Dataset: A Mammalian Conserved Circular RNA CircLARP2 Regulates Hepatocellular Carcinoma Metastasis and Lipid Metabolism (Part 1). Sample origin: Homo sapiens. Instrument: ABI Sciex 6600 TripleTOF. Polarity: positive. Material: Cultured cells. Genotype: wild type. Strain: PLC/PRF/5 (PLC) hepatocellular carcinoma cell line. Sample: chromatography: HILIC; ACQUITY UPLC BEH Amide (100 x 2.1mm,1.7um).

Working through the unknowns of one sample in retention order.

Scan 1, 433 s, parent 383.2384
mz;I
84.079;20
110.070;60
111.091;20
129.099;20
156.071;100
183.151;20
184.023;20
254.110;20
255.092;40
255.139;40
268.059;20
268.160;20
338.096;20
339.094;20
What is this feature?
The ion is C17H31N6O4+. A better scan would help confirm this. The spectrum may be mixed.

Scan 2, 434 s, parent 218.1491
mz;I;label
56.052;4;
67.059;4;
84.080;100;C5H10N+
85.033;8;
98.980;4;
98.991;4;
112.108;8;
Which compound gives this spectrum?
Tentative composition C9H20N3O3+. Class: Carboxylic acids and derivatives. Estimated probability 0.73.

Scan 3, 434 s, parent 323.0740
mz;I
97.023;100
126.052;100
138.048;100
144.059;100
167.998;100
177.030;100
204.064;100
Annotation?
The ion is C11H16KN4O5+. Another ion of the same compound would help confirm this.

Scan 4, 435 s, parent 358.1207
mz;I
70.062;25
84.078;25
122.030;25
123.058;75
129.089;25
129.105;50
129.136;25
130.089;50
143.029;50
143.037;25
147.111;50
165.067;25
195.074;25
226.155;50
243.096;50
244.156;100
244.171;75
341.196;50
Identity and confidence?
Tentative composition C12H21N3NaO8+. A better scan would help confirm this. Much of the strong signal is not assigned to this ion. The spectrum may be mixed.

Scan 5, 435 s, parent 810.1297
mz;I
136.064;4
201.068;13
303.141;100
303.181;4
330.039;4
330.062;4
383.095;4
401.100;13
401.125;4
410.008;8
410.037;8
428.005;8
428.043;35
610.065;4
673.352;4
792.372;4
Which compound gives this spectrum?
Ion C23H39N7O17P3S+, likely [M+H]+ of C23H38N7O17P3S; structure open. Class: Fatty Acyls. A better scan would help confirm this. Estimated probability 0.90.
Candidates for C23H38N7O17P3S [M+H]+, with the chance of each: Acetyl-CoA, CC(=O)SCCNC(=O)CCNC(=O)C(O)C(C)(C)COP(=O)(O)OP(=O)(O)OCC1OC(n2cnc3c(N)ncnc32)C(O)C1OP(=O)(O)O: 12%; CC(C)(COP(=O)(O)OP(=O)(O)OCC1OC(n2cnc3c(N)ncnc32)C(O)C1OP(=O)(O)O)C(O)C(=O)NCCC(=O)NCCSCC=O: 7%; CC(=O)SCCNC(=O)CCNC(=O)C(O)C(C)(C)COP(=O)(O)OP(=O)(O)OCC1OC(n2cnc3c(N)ncnc32)C(OP(=O)(O)O)C1O: 7%; none of these: 74%

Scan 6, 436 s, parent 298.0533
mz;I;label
55.016;9;
74.023;10;C2H4NO2+
76.021;6;C2H6NS+
84.044;13;C4H6NO+
85.038;23;
92.019;17;
112.035;17;
113.037;13;
120.011;6;C3H6NO2S+
122.028;43;C3H8NO2S+
130.051;52;C5H8NO3+
131.046;41;C4H7N2O3+
131.992;6;
151.986;13;
160.004;11;C5H6NO3S+
177.031;100;C5H9N2O3S+
179.043;8;
235.025;9;
Best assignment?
[M+H]+ of C8H15N3O5S2; probably Cystinylglycine, NC(CSSCC(N)C(=O)NCC(=O)O)C(=O)O or a near isomer. Class: Carboxylic acids and derivatives. Estimated probability 0.82.
Candidates for C8H15N3O5S2 [M+H]+, with the chance of each: Cystinylglycine, NC(CSSCC(N)C(=O)NCC(=O)O)C(=O)O: 82%; NCC(=O)NC(CSSCC(N)C(=O)O)C(=O)O: 4%; none of these: 14%

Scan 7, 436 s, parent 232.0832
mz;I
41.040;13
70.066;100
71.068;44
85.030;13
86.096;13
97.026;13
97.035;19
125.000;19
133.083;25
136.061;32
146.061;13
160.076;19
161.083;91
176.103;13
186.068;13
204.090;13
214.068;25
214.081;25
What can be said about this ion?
Tentative composition C10H10N5O2+. The call may need more than this one scan.

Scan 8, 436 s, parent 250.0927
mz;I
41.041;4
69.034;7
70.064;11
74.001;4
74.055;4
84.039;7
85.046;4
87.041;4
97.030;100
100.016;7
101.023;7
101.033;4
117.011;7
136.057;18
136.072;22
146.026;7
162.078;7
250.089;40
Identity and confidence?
The ion is C10H12N5O3+. A better scan would help confirm this.

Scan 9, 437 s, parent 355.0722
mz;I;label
58.063;19;
76.018;13;
76.037;13;
84.046;13;C4H6NO+
85.042;19;
97.027;13;
99.056;13;C4H7N2O+
112.035;13;
113.035;13;C4H5N2O2+
130.051;19;C5H8NO3+
131.041;25;
131.999;19;
136.062;31;
177.033;100;C5H9N2O3S+
179.053;25;
209.006;19;C5H9N2O3S2+
235.027;25;
250.096;25;
What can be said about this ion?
[M+H]+ of C10H18N4O6S2; a weak lead is Cys-Gly disulfide, NC(CSSCC(N)C(=O)NCC(=O)O)C(=O)NCC(=O)O or something close to it. Class: Carboxylic acids and derivatives. A better scan would help confirm this. Estimated probability 0.69.
Candidates for C10H18N4O6S2 [M+H]+, with the chance of each: Cys-Gly disulfide, NC(CSSCC(N)C(=O)NCC(=O)O)C(=O)NCC(=O)O: 69%; none of these: 31%

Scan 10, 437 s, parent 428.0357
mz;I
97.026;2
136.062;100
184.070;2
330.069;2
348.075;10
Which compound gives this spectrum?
[M+H]+ of C10H15N5O10P2; probably Adenosine 5'-diphosphate, Nc1ncnc2c1ncn2C1OC(COP(=O)(O)OP(=O)(O)O)C(O)C1O or a near isomer. Class: Purine nucleotides. Estimated probability 0.87.
Candidates for C10H15N5O10P2 [M+H]+, with the chance of each: Adenosine 5'-diphosphate, Nc1ncnc2c1ncn2C1OC(COP(=O)(O)OP(=O)(O)O)C(O)C1O: 35%; Adenosine 3',5'-diphosphate, Nc1ncnc2c1ncn2C1OC(COP(=O)(O)O)C(OP(=O)(O)O)C1O: 5%; none of these: 60%

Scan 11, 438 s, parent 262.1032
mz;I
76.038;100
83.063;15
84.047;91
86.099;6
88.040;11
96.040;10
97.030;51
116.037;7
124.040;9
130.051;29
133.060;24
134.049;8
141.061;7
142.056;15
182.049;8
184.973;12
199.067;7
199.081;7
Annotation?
Mass differences fit C5H7NO3 to 133.060. Small ions: 88.040 C3H6NO2+, 76.038 C2H6NO2+.

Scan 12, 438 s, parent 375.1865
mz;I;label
70.063;12;
84.044;20;C4H6NO+
84.082;100;C5H10N+
100.037;23;
101.111;8;
102.058;92;
129.101;76;C6H13N2O+
130.046;8;
130.086;65;C6H12NO2+
141.101;8;C7H13N2O+
144.068;12;
147.116;59;C11H15+
157.096;15;C7H13N2O2+
195.112;12;C10H15N2O2+
204.135;19;C8H18N3O3+
211.069;12;C9H11N2O4+
240.128;12;
258.155;31;
What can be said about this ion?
Tentative composition C15H27N4O7+. A better scan would help confirm this. Estimated probability 0.77.

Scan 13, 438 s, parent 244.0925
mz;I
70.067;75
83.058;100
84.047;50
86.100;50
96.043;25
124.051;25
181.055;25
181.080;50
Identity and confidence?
Tentative composition C9H14N3O5+. Another ion of the same compound would help confirm this. Much of the strong signal is not assigned to this ion.

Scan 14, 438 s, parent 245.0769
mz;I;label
41.037;5;C3H5+
44.050;4;
69.032;24;C4H5O+
70.065;27;C4H8N+
72.081;7;C4H10N+
84.049;4;
84.080;5;C5H10N+
97.028;100;C5H5O2+
129.099;4;
Best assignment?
Tentative composition C9H13N2O6+. Another ion of the same compound would help confirm this. Estimated probability 0.69. The spectrum may be mixed.

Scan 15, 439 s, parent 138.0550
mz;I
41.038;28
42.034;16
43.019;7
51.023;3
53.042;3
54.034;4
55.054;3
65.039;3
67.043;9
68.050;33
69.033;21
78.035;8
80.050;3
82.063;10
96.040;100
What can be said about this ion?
The ion is C7H8NO2+. Much of the strong signal is not assigned to this ion.

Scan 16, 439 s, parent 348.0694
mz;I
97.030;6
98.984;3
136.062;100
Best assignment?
Tentatively adenosine 5'-monophosphate, Nc1ncnc2c1ncn2C1OC(COP(=O)(O)O)C(O)C1O (C10H14N5O7P, [M+H]+). Class: Purine nucleotides. Estimated probability 0.68.
Candidates for C10H14N5O7P [M+H]+, with the chance of each: adenosine 5'-monophosphate, Nc1ncnc2c1ncn2C1OC(COP(=O)(O)O)C(O)C1O: 68%; 2'-Adenylic acid, Nc1ncnc2c1ncn2C1OC(CO)C(O)C1OP(=O)(O)O: 4%; 3'-AMP, Nc1ncnc2c1ncn2C1OC(CO)C(OP(=O)(O)O)C1O: 3%; none of these: 25%

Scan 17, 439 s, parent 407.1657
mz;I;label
84.043;11;C4H6NO+
96.045;3;
98.058;3;
126.055;51;C6H8NO2+
138.053;100;
144.066;15;C6H10NO3+
168.065;24;C8H10NO3+
186.078;18;
204.089;21;
Which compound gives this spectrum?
Tentatively NAGOS-2, CC(=O)NC1C(O)OC(CO)C(OC2OC(CO)C(O)C(O)C2NC(C)=O)C1O (C16H28N2O11, [M+H-H2O]+). Class: Organooxygen compounds. Estimated probability 0.69.
Candidates for C16H28N2O11 [M+H-H2O]+, with the chance of each: NAGOS-2, CC(=O)NC1C(O)OC(CO)C(OC2OC(CO)C(O)C(O)C2NC(C)=O)C1O: 69%; GlcpNAc-(1->3)-GalpNAc, CC(=O)NC1C(OC2C(O)C(CO)OC(O)C2NC(C)=O)OC(CO)C(O)C1O: 7%; CC(=O)NC1C(O)OC(COC2OC(CO)C(O)C(O)C2NC(C)=O)C(O)C1O: 3%; none of these: 21%

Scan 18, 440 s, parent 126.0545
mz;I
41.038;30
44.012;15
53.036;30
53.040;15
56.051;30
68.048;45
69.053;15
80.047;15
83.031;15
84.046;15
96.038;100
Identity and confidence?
The ion is C6H8NO2+. Much of the strong signal is not assigned to this ion.

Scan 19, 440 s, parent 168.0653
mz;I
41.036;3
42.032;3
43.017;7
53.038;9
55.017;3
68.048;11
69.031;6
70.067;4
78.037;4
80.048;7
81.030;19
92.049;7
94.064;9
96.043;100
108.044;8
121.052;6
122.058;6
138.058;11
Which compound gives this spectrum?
The ion is C8H10NO3+. Much of the strong signal is not assigned to this ion.

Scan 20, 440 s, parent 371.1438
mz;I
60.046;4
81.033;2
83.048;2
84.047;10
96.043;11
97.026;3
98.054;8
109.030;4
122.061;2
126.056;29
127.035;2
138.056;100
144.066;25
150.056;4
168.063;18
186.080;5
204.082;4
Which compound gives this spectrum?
Tentative composition C16H23N2O8+. Another ion of the same compound would help confirm this.

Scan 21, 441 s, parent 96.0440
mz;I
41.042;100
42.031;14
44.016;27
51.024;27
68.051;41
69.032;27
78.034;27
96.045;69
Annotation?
Ion C5H6NO+, likely [M+H]+ of C5H5NO; structure open.

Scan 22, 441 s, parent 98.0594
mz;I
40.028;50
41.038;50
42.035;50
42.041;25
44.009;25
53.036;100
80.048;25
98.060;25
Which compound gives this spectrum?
Tentative composition C5H8NO+. Possibly formed in the source. Much of the strong signal is not assigned to this ion.

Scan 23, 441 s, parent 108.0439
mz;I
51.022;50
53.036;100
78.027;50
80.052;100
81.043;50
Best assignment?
The ion is C6H6NO+. A better scan would help confirm this. Much of the strong signal is not assigned to this ion.

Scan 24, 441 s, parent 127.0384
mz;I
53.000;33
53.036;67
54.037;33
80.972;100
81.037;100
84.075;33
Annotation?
The ion is C6H7O3+. Much of the strong signal is not assigned to this ion.

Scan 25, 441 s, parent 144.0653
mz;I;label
41.038;25;C3H5+
43.018;51;C2H3O+
43.054;25;C3H7+
44.050;25;C2H6N+
45.033;38;C2H5O+ (loss of C4H5NO2)
53.037;100;C4H5+ (loss of C2H5NO3)
55.020;78;
55.050;25;
55.056;38;
69.033;63;C4H5O+ (loss of C2H5NO2)
70.028;51;C3H4NO+ (loss of C3H6O2)
70.063;38;
71.048;25;C4H7O+ (loss of C2H3NO2)
72.045;38;C3H6NO+ (loss of C3H4O2)
81.033;63;C5H5O+ (loss of CH5NO2)
83.009;25;
96.045;38;C5H6NO+ (loss of CH4O2)
98.057;38;
What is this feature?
Tentative composition C6H10NO3+. Estimated probability 0.89.
